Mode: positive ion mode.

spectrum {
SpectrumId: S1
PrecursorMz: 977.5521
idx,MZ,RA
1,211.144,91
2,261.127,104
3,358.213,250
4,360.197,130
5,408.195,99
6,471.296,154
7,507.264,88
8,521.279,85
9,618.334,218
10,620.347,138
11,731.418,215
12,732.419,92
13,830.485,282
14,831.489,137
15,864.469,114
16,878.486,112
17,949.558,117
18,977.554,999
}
[M+H]+ of C51H76N8O9S; a weak lead is Cyclolinopeptide E, CCC(C)C1NC(=O)C(Cc2ccccc2)NC(=O)C(C(C)CC)NC(=O)C2CCCN2C(=O)C(Cc2ccccc2)NC(=O)C(C(C)C)NC(=O)C(C(C)CC)NC(=O)C(CC[S+](C)[O-])NC1=O or something close to it. Likely class: Carboxylic acids and derivatives. Confidence 0.52. tR 6.8 min.
Fragment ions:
  977.554 = precursor
  949.558 = C50H77N8O8S+ loss of CO
  878.486 = C46H68N7O8S+ loss of C5H9NO
  864.469 = C45H66N7O8S+
Chance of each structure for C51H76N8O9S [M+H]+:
  CCC(C)C1N=C(O)C(Cc2ccccc2)N=C(O)C(CC(C)C)N=C(O)C2CCCN2C(=O)C(Cc2ccccc2)N=C(O)C(C(C)C)N=C(O)C(CC(C)C)N=C(O)C(CC[S+](C)[O-])N=C1O 30%
  Cyclolinopeptide E, CCC(C)C1NC(=O)C(Cc2ccccc2)NC(=O)C(C(C)CC)NC(=O)C2CCCN2C(=O)C(Cc2ccccc2)NC(=O)C(C(C)C)NC(=O)C(C(C)CC)NC(=O)C(CC[S+](C)[O-])NC1=O 10%
  something else 60%

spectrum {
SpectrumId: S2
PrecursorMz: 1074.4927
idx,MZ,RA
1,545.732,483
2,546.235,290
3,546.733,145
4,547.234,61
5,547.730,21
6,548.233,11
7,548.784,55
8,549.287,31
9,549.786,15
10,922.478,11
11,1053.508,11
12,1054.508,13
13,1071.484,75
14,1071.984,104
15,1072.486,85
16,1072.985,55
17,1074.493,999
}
The ion is C55H73N9NaO8S2+. This ion alone may not settle the call. Much of the strong signal is not assigned to this ion. tR 7.5 min.

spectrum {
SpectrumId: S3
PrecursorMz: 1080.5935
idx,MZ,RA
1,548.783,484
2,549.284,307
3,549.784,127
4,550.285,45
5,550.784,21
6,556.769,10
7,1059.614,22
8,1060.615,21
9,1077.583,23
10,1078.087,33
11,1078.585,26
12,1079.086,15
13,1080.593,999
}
Best ion formula, uncertain: C56H83N9NaO9S+. This ion alone may not settle the call. tR 7.4 min.

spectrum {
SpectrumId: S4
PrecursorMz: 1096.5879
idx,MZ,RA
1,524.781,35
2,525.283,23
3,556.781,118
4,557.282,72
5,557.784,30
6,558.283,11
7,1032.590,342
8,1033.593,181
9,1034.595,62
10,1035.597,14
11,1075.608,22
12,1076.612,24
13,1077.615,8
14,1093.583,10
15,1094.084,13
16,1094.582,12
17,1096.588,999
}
The ion is C56H83N9NaO10S+. This ion alone may not settle the call. tR 6.5 min.

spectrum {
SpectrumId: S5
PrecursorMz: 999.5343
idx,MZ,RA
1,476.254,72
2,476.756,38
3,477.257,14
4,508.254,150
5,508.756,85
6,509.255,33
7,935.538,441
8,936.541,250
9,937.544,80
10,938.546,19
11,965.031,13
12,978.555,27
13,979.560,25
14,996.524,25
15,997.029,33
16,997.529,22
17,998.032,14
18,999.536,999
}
[M+Na]+ of C51H76N8O9S; a weak lead is Cyclolinopeptide E, CCC(C)C1NC(=O)C(Cc2ccccc2)NC(=O)C(C(C)CC)NC(=O)C2CCCN2C(=O)C(Cc2ccccc2)NC(=O)C(C(C)C)NC(=O)C(C(C)CC)NC(=O)C(CC[S+](C)[O-])NC1=O or something close to it. Confidence 0.51. tR 6.8 min.
Chance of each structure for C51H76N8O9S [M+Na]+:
  CCC(C)C1N=C(O)C(Cc2ccccc2)N=C(O)C(CC(C)C)N=C(O)C2CCCN2C(=O)C(Cc2ccccc2)N=C(O)C(C(C)C)N=C(O)C(CC(C)C)N=C(O)C(CC[S+](C)[O-])N=C1O 30%
  Cyclolinopeptide E, CCC(C)C1NC(=O)C(Cc2ccccc2)NC(=O)C(C(C)CC)NC(=O)C2CCCN2C(=O)C(Cc2ccccc2)NC(=O)C(C(C)C)NC(=O)C(C(C)CC)NC(=O)C(CC[S+](C)[O-])NC1=O 10%
  something else 60%

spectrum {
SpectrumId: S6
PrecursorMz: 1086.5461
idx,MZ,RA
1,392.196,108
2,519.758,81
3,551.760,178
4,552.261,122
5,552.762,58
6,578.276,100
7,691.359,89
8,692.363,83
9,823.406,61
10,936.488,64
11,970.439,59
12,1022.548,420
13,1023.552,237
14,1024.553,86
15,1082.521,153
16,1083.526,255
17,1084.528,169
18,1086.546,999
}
Best ion formula, uncertain: C57H77N9NaO9S+. tR 7.0 min.

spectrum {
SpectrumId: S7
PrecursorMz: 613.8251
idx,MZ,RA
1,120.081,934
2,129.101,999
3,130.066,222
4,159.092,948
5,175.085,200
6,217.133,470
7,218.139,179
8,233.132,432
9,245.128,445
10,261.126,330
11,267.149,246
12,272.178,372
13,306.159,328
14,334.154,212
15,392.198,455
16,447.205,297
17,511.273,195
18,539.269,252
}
Small ions: 159.092 C10H11N2+, 130.066 C9H8N+, 120.081 C8H10N+. Commonly read as 159.092 (tryptophan immonium), 130.066 (indole methylene), 120.081 (phenylalanine immonium), though other structures fit. tR 6.2 min.

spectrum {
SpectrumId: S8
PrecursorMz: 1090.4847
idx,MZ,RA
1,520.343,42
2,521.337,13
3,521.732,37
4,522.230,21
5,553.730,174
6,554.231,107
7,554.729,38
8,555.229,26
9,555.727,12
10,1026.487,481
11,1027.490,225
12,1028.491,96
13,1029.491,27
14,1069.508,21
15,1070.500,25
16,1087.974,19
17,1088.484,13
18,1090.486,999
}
[M+Na]+ of C55H73N9O9S2; a weak lead is Cyclolinopeptide I, CSCCC1NC(=O)C(C(C)C)NC(=O)C(Cc2c[nH]c3ccccc23)NC(=O)C(Cc2ccccc2)NC(=O)C(Cc2ccccc2)NC(=O)C2CCCN2C(=O)C(CC[S+](C)[O-])NC(=O)C(CC(C)C)NC1=O or something close to it. Confidence 0.50. tR 6.9 min.
Fragment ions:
  1029.491 = C54H70N8NaO9S+ loss of CH3NS
Chance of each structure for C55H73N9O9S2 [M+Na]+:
  Cyclolinopeptide I, CSCCC1NC(=O)C(C(C)C)NC(=O)C(Cc2c[nH]c3ccccc23)NC(=O)C(Cc2ccccc2)NC(=O)C(Cc2ccccc2)NC(=O)C2CCCN2C(=O)C(CC[S+](C)[O-])NC(=O)C(CC(C)C)NC1=O 12%
  CSCCC1N=C(O)C(CC(C)C)N=C(O)C(CC[S+](C)[O-])N=C(O)C(C(C)C)N=C(O)C(Cc2c[nH]c3ccccc23)N=C(O)C(Cc2ccccc2)N=C(O)C(Cc2ccccc2)N=C(O)C2CCCN2C1=O 8%
  something else 80%

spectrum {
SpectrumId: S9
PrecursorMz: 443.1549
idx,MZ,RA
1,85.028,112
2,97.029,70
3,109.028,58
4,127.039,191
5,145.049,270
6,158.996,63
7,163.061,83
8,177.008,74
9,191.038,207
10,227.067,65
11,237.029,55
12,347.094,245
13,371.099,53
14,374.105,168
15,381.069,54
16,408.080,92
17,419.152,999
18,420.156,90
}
Small ions: 127.039 C6H7O3+, 97.029 C5H5O2+, 85.028 C4H5O2+. tR 0.8 min.

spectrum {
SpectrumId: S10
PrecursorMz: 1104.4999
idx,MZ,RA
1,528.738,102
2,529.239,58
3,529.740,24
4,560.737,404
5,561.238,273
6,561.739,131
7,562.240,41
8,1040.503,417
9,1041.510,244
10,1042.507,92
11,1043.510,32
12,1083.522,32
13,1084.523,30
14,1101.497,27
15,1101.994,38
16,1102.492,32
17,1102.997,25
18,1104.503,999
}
Best ion formula, uncertain: C56H75N9NaO9S2+. This ion alone may not settle the call. tR 7.0 min.

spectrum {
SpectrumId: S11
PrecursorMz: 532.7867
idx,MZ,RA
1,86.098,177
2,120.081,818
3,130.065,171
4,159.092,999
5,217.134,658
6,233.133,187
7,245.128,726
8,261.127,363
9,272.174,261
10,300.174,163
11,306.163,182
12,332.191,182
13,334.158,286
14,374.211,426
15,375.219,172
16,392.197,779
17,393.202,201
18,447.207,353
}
Small ions: 159.092 C10H11N2+, 120.081 C8H10N+. Commonly read as 159.092 (tryptophan immonium), 120.081 (phenylalanine immonium), though other structures fit. tR 7.0 min.

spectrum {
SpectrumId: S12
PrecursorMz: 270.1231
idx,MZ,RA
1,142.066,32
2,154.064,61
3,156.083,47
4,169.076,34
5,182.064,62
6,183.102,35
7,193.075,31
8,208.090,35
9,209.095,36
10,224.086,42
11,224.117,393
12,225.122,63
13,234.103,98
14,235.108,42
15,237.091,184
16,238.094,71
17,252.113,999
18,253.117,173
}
Formula candidates: C12H22ClNNaO2+ (score 0.16, explains 43%). Mass differences fit H2O to 252.113, CH2O2 to 224.117. tR 4.7 min.

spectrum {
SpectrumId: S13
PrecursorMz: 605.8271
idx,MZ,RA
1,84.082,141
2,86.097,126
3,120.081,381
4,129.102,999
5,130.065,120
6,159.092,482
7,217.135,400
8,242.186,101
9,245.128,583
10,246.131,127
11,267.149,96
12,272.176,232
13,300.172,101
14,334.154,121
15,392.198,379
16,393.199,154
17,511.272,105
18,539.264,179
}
Small ions: 159.092 C10H11N2+, 130.065 C9H8N+, 129.102 C6H13N2O+, 120.081 C8H10N+, 86.097 C5H12N+. Commonly read as 159.092 (tryptophan immonium), 120.081 (phenylalanine immonium), though other structures fit. tR 6.6 min.

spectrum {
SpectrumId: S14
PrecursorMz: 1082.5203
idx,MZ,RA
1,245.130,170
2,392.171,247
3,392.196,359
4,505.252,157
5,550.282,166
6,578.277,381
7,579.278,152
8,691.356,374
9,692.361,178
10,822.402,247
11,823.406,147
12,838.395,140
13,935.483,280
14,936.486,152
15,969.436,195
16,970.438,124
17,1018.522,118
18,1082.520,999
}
Likely formula C56H75N9O9S2 ([M+H]+, ion C56H76N9O9S2+). Confidence 0.92. tR 7.0 min.
Fragment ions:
  1082.520 = precursor
  1018.522 = C55H72N9O8S+ loss of CH4OS
  970.438 = C54H64N7O6S2+
  969.436 = C50H65N8O8S2+
Chance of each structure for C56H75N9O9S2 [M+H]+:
  CCC(C)C1NC(=O)C(Cc2c[nH]c3ccccc23)NC(=O)C(Cc2ccccc2)NC(=O)C(Cc2ccccc2)NC(=O)C2CCCN2C(=O)C(CC[S+](C)[O-])NC(=O)C(C(C)CC)NC(=O)C(CCSC)NC1=O (in silico) 15%
  Cyclolinopeptide H, CCC(C)C1NC(=O)C(Cc2c[nH]c3ccccc23)NC(=O)C(Cc2ccccc2)NC(=O)C(Cc2ccccc2)NC(=O)C2CCCN2C(=O)C(CCSC)NC(=O)C(C(C)CC)NC(=O)C(CC[S+](C)[O-])NC1=O 6%
  something else 79%

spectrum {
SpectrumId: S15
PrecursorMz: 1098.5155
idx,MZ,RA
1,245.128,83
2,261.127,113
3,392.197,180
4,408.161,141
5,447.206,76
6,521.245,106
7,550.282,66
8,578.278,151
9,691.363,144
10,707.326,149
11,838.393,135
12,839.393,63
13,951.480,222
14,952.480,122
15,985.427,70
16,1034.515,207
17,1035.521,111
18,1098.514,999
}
[M+H]+ of C56H75N9O10S2; a weak lead is CCC(C)C1NC(=O)C(Cc2c[nH]c3ccccc23)NC(=O)C(Cc2ccccc2)NC(=O)C(Cc2ccccc2)NC(=O)C2CCCN2C(=O)C(CC[S+](C)[O-])NC(=O)C(CC(C)C)NC(=O)C(CC[S+](C)[O-])NC1=O or something close to it. Confidence 0.52. tR 6.2 min.
Fragment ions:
  1098.514 = precursor
  985.427 = C54H63N7O7S2+•
Chance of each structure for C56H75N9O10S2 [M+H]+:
  CCC(C)C1NC(=O)C(Cc2c[nH]c3ccccc23)NC(=O)C(Cc2ccccc2)NC(=O)C(Cc2ccccc2)NC(=O)C2CCCN2C(=O)C(CC[S+](C)[O-])NC(=O)C(CC(C)C)NC(=O)C(CC[S+](C)[O-])NC1=O 41%
  Cyclolinopeptide G, CCC(C)C1NC(=O)C(Cc2c[nH]c3ccccc23)NC(=O)C(Cc2ccccc2)NC(=O)C(Cc2ccccc2)NC(=O)C2CCCN2C(=O)C(CC[S+](C)[O-])NC(=O)C(C(C)CC)NC(=O)C(CC[S+](C)[O-])NC1=O 21%
  something else 38%

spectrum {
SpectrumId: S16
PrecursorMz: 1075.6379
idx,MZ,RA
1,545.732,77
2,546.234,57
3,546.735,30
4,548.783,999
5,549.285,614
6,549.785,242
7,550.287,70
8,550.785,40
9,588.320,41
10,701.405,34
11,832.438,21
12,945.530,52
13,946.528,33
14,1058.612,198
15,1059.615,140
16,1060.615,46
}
Best ion formula, uncertain: C56H87N10O9S+. Much of the strong signal is not assigned to this ion. tR 7.5 min.

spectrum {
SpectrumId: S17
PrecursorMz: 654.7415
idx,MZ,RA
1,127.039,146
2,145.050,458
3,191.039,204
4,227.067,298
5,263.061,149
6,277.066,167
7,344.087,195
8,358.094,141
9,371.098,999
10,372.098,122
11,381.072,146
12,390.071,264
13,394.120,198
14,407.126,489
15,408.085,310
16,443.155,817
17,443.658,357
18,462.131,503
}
Small ions: 145.050 C6H9O4+, 127.039 C6H7O3+. tR 0.9 min.

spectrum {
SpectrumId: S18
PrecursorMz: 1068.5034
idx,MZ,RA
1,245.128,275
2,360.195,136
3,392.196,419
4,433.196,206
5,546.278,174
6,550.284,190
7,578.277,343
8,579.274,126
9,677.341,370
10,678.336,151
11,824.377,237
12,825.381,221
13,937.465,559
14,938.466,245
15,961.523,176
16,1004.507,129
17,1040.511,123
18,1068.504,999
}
Likely formula C55H73N9O9S2 ([M+H]+, ion C55H74N9O9S2+). Likely class: Carboxylic acids and derivatives. Confidence 0.85. tR 6.7 min.
Fragment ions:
  1068.504 = precursor
  1040.511 = C54H74N9O8S2+ loss of CO
Chance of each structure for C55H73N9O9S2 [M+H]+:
  Cyclolinopeptide I, CSCCC1NC(=O)C(C(C)C)NC(=O)C(Cc2c[nH]c3ccccc23)NC(=O)C(Cc2ccccc2)NC(=O)C(Cc2ccccc2)NC(=O)C2CCCN2C(=O)C(CC[S+](C)[O-])NC(=O)C(CC(C)C)NC1=O 27%
  CCC(C)C1NC(=O)C(CC[S+](C)[O-])NC(=O)C(C(C)C)NC(=O)C(Cc2c[nH]c3ccccc23)NC(=O)C(Cc2ccccc2)NC(=O)C(Cc2ccccc2)NC(=O)C2CCCN2C(=O)C(CCSC)NC1=O (in silico) 11%
  CSCCC1N=C(O)C(CC(C)C)N=C(O)C(CC[S+](C)[O-])N=C(O)C(C(C)C)N=C(O)C(Cc2c[nH]c3ccccc23)N=C(O)C(Cc2ccccc2)N=C(O)C(Cc2ccccc2)N=C(O)C2CCCN2C1=O 4%
  something else 58%

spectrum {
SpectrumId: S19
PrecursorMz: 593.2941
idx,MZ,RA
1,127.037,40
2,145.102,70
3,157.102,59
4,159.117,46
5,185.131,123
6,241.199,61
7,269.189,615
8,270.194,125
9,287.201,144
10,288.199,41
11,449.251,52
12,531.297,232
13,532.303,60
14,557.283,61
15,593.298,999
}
Mass differences fit C12H20O10 to 269.189. Small ions: 159.117 C12H15+, 145.102 C11H13+. tR 5.0 min.

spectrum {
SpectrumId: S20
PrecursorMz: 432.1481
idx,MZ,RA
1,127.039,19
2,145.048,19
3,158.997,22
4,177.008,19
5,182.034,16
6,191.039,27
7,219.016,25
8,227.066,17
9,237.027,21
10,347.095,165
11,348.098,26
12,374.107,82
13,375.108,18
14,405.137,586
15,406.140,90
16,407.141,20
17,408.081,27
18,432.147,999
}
Likely formula C16H27NO11 ([M+Na]+, ion C16H27NNaO11+). Confidence 0.72. tR 0.4 min.
Fragment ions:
  432.147 = precursor
  405.137 = C15H26NaO11+ loss of HCN
  374.107 = C13H21NNaO10+ loss of C3H6O
  347.095 = C12H20NaO10+ loss of C4H7NO
Chance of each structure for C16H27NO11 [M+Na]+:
  Linustatin, CC(C)(C#N)OC1OC(COC2OC(CO)C(O)C(O)C2O)C(O)C(O)C1O 20%
  something else 80%

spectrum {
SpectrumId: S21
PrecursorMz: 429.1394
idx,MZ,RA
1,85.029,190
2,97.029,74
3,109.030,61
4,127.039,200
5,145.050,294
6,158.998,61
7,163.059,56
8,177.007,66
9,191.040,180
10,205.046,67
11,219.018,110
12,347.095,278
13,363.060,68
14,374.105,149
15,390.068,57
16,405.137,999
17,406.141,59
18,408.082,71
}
Small ions: 145.050 C6H9O4+, 127.039 C6H7O3+, 97.029 C5H5O2+, 85.029 C4H5O2+. tR 0.5 min.

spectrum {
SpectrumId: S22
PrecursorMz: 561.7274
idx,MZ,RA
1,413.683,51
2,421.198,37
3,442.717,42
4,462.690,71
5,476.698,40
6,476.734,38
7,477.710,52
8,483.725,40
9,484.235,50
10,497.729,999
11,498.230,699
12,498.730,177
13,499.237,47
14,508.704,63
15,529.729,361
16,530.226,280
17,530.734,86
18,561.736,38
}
Reads as inorganic or metal-containing ion. Confidence 0.80. tR 6.1 min.

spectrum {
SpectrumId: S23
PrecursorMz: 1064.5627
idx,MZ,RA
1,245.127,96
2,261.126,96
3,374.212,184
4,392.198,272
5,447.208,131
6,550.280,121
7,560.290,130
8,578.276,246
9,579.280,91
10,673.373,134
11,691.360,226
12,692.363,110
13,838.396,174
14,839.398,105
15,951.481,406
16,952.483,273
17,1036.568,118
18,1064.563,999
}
[M+H]+ of C57H77N9O9S; a weak lead is Cyclolinopeptide D, CCC(C)C1NC(=O)C(Cc2c[nH]c3ccccc23)NC(=O)C(Cc2ccccc2)NC(=O)C(Cc2ccccc2)NC(=O)C2CCCN2C(=O)C(C(C)CC)NC(=O)C(C(C)CC)NC(=O)C(CC[S+](C)[O-])NC1=O or something close to it. Confidence 0.52. tR 7.0 min.
Fragment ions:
  1064.563 = precursor
  1036.568 = C56H78N9O8S+ loss of CO
  952.483 = C55H66N7O6S+
  951.481 = C51H67N8O8S+
  245.127 = C10H13N8+
Chance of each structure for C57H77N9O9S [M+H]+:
  Cyclolinopeptide D, CCC(C)C1NC(=O)C(Cc2c[nH]c3ccccc23)NC(=O)C(Cc2ccccc2)NC(=O)C(Cc2ccccc2)NC(=O)C2CCCN2C(=O)C(C(C)CC)NC(=O)C(C(C)CC)NC(=O)C(CC[S+](C)[O-])NC1=O 19%
  CCC(C)C1NC(=O)C(Cc2c[nH]c3ccccc23)NC(=O)C(Cc2ccccc2)NC(=O)C(Cc2ccccc2)NC(=O)C2CCCN2C(=O)C(CC(C)C)NC(=O)C(CC(C)C)NC(=O)C(CC[S+](C)[O-])NC1=O 15%
  something else 66%

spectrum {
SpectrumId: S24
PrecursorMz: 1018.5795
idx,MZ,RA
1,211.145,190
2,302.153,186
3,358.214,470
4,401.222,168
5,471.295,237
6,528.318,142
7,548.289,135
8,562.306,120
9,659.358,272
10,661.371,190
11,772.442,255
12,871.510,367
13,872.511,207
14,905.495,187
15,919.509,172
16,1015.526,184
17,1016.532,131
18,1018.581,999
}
[M+H]+ of C53H79N9O9S; a weak lead is CCC(C)C1NC(=O)C(Cc2ccccc2)NC(=O)C(CC(C)C)NC(=O)C2CCCN2C(=O)C(Cc2ccccc2)NC(=O)C(C(C)C)NC(=O)C(CC(C)C)NC(=O)C(CCSC)NC(=O)CNC1=O or something close to it. Confidence 0.52. tR 7.1 min.
Fragment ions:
  1018.581 = precursor
  919.509 = C48H71N8O8S+ loss of C5H9NO
  905.495 = C47H69N8O8S+
Chance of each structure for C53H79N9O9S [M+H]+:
  CCC(C)C1NC(=O)C(Cc2ccccc2)NC(=O)C(CC(C)C)NC(=O)C2CCCN2C(=O)C(Cc2ccccc2)NC(=O)C(C(C)C)NC(=O)C(CC(C)C)NC(=O)C(CCSC)NC(=O)CNC1=O 17%
  something else 83%

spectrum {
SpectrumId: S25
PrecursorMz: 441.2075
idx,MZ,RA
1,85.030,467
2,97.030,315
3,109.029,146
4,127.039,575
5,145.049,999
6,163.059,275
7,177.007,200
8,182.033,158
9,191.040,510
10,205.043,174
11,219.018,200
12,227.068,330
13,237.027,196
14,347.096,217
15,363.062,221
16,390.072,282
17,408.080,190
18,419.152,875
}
Best ion formula, uncertain: C17H33N2O11+. tR 0.8 min.

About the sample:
Source given for the study: food metagenome
MS platform: maXis
Extract: ethanol
Material: food and beverage
Method: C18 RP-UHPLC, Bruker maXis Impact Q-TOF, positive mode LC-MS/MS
Project: Global Foodomics dataset 3500
Tags: food
